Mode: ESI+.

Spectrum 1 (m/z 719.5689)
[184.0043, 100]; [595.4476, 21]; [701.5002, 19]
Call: Ion formula probably C39H80N2O7P+. This scan alone may not settle the call. Observed at 1049 s.

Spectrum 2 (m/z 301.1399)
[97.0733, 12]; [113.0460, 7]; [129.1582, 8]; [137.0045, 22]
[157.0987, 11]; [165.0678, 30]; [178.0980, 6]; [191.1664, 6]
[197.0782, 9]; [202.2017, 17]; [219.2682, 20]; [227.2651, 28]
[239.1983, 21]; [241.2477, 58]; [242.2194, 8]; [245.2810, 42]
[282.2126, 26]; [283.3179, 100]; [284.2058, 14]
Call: Ion formula C16H22NaO4+; adduct and structure open. Another ion of the same compound would help confirm this. Observed at 1044 s.

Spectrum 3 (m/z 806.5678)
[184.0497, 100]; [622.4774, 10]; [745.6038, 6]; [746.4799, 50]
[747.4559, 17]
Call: Ion formula probably C46H81NO8P+. Confidence 0.74. Observed at 1049 s.

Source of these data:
Source: Homo sapiens
Mass spectrometer: LTQ Velos ETD
Study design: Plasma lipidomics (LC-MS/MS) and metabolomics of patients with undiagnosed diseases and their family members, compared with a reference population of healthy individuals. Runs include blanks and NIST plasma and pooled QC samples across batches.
Method: LC-MS/MS lipidomics, positive mode
Clinical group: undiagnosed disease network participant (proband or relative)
Material: blood plasma
Study: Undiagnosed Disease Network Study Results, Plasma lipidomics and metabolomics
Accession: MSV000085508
